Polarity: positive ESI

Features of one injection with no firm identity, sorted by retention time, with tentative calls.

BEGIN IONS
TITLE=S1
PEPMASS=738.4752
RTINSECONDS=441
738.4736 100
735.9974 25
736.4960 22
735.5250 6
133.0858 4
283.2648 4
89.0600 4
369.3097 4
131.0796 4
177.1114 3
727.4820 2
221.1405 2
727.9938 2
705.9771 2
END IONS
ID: By mass alone: 133.0858 C6H13O3+, 89.0600 C4H9O2+. Commonly read as 133.0858 (polyethylene glycol unit), 89.0600 (polyethylene glycol unit), though other structures fit.

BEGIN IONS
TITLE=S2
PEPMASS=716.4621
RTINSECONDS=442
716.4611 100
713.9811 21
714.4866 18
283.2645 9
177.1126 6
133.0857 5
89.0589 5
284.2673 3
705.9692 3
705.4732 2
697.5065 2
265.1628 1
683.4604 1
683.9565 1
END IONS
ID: Ion formula probably C34H70NO12S+. A better scan would help confirm this.

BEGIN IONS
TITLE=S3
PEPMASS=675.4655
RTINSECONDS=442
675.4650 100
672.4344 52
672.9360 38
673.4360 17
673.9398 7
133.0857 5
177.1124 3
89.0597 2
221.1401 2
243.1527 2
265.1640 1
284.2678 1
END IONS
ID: Ion formula probably C34H68NaO11+. Much of the strong signal is not assigned to this ion.

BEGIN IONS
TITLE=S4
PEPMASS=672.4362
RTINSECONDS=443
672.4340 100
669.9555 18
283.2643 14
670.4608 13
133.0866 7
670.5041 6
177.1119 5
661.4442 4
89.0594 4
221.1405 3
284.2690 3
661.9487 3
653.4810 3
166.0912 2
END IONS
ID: By mass alone: 133.0866 C6H13O3+, 89.0594 C4H9O2+. Commonly read as 133.0866 (polyethylene glycol unit), 89.0594 (polyethylene glycol unit), though other structures fit.

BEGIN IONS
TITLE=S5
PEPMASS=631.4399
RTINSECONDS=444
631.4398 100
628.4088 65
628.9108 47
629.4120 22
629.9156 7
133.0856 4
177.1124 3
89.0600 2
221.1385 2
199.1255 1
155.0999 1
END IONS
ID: Ion formula probably C32H64NaO10+. Much of the strong signal is not assigned to this ion.

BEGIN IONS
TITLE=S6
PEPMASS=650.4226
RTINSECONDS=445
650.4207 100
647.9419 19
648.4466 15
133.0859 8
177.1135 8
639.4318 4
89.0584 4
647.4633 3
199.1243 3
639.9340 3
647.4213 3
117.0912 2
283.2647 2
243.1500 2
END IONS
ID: By mass alone: 133.0859 C6H13O3+, 117.0912 C6H13O2+. Commonly read as 133.0859 (polyethylene glycol unit), though other structures fit.

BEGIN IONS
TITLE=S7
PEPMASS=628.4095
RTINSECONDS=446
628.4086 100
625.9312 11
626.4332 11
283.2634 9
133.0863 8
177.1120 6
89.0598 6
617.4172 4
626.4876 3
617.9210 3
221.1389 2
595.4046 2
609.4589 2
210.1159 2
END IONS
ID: Ion formula probably C30H62NO10S+. A better scan would help confirm this.

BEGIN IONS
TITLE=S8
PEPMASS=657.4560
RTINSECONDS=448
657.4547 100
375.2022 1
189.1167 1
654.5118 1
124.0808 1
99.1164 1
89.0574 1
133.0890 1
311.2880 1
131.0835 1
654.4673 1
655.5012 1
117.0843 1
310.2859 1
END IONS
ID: Composition C34H66NaO10+; not identified further. A better scan would help confirm this.

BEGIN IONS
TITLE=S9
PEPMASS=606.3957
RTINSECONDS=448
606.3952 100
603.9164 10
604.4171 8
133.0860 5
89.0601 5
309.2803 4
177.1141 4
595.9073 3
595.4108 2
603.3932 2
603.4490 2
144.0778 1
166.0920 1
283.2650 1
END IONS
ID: By mass alone: 133.0860 C6H13O3+, 89.0601 C4H9O2+. Commonly read as 133.0860 (polyethylene glycol unit), 89.0601 (polyethylene glycol unit), though other structures fit.

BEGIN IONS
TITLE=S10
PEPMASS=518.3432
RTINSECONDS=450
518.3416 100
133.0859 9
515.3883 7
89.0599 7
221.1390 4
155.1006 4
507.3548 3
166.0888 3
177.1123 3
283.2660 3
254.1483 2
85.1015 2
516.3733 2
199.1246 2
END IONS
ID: By mass alone: 133.0859 C6H13O3+, 89.0599 C4H9O2+, 85.1015 C6H13+. Commonly read as 133.0859 (polyethylene glycol unit), 89.0599 (polyethylene glycol unit), though other structures fit.

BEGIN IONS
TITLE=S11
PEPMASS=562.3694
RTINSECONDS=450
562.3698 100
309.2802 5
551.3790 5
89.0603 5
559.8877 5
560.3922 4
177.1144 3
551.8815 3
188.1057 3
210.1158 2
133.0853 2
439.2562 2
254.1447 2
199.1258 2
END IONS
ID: By mass alone: 89.0603 C4H9O2+. Commonly read as 89.0603 (polyethylene glycol unit), though other structures fit.

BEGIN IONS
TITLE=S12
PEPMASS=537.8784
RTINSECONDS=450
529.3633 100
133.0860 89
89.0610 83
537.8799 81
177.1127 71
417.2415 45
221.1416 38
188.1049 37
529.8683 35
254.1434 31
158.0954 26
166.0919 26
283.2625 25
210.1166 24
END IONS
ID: By mass alone: 133.0860 C6H13O3+. Commonly read as 133.0860 (polyethylene glycol unit), though other structures fit.

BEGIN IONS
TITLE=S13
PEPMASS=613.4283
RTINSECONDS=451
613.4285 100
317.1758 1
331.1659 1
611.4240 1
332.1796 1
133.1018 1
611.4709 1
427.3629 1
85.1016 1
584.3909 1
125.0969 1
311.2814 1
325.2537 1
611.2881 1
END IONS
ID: Ion formula probably C32H62NaO9+. A better scan would help confirm this.

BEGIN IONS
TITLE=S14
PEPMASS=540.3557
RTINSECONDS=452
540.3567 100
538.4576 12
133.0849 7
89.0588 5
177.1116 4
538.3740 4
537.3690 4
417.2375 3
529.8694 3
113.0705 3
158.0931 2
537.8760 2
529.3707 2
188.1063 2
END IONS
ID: By mass alone: 113.0705 C5H9N2O+.

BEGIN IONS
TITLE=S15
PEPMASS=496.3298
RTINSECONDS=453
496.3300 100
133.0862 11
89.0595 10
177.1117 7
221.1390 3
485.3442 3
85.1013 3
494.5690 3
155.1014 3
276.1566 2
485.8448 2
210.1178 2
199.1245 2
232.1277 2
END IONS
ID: By mass alone: 133.0862 C6H13O3+, 89.0595 C4H9O2+, 85.1013 C6H13+. Commonly read as 133.0862 (polyethylene glycol unit), 89.0595 (polyethylene glycol unit), though other structures fit.

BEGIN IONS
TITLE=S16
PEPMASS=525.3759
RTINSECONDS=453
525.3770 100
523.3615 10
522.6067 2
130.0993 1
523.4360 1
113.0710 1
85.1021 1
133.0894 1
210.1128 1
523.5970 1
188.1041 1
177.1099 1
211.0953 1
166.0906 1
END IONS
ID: Composition C28H54NaO7+; not identified further. A better scan would help confirm this.

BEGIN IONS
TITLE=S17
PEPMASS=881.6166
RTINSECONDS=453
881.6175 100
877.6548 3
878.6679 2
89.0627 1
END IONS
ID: Ion formula probably C44H90NaO15+. Another ion of the same compound would help confirm this.

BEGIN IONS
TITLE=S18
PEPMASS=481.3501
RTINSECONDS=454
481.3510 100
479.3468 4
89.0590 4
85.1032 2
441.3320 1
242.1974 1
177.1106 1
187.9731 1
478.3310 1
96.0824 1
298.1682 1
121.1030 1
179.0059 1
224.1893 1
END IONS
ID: Composition C26H50NaO6+; not identified further. Another ion of the same compound would help confirm this.

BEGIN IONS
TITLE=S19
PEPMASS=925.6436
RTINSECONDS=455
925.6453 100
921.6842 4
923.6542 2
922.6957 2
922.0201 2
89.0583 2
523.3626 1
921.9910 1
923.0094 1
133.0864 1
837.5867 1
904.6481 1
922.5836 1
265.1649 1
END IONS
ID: Ion formula probably C46H94NaO16+. Another ion of the same compound would help confirm this.

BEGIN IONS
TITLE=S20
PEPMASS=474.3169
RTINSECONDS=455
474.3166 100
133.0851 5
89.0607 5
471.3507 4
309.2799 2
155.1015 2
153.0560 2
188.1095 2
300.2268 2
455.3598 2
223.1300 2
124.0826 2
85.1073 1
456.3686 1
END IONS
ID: No annotation.

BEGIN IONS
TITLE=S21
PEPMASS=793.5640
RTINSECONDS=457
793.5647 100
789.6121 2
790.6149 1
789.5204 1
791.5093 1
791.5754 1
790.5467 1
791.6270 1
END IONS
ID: Ion formula probably C40H82NaO13+. Another ion of the same compound would help confirm this.

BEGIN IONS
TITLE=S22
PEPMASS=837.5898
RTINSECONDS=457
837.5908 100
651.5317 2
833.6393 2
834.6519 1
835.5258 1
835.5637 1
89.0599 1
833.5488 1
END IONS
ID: Ion formula probably C42H86NaO14+. Another ion of the same compound would help confirm this.

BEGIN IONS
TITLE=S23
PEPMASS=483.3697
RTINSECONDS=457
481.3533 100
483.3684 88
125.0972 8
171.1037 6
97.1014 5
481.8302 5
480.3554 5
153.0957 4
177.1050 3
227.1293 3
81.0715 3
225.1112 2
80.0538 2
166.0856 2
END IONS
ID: Ion formula probably C28H51O6+. A better scan would help confirm this.

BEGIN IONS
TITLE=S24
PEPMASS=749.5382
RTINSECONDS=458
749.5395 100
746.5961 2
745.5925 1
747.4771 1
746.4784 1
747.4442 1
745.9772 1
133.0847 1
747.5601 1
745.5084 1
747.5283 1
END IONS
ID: Ion formula probably C38H78NaO12+. Another ion of the same compound would help confirm this.

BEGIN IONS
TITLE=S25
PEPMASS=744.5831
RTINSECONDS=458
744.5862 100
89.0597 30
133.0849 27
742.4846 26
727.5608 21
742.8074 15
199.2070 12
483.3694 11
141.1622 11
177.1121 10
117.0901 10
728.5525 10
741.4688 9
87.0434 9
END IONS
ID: Ion formula probably C38H82NO12+.

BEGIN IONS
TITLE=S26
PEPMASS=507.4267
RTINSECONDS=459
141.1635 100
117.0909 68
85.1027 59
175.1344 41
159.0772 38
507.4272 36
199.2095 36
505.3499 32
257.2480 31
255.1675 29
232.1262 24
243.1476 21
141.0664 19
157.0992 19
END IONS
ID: Ion formula probably C28H59O7+. A better scan would help confirm this.

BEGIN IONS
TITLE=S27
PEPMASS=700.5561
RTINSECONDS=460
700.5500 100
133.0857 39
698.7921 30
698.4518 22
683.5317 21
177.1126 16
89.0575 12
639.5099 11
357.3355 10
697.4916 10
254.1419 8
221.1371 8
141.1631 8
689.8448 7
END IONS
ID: By mass alone: 133.0857 C6H13O3+. Commonly read as 133.0857 (polyethylene glycol unit), though other structures fit.

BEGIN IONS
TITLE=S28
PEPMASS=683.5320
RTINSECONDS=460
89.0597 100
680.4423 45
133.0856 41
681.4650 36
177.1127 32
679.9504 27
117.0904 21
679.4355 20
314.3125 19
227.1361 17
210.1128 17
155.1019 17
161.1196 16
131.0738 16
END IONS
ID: C36H75O11+; most likely C36H74O11 as [M+H]+. No structure assigned.

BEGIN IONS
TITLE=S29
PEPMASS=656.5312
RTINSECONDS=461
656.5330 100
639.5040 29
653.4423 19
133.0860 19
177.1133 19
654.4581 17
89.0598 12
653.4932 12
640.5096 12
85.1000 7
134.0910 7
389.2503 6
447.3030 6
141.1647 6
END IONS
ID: C34H74NO10+; most likely C34H70O10 as [M+NH4]+. No structure assigned.
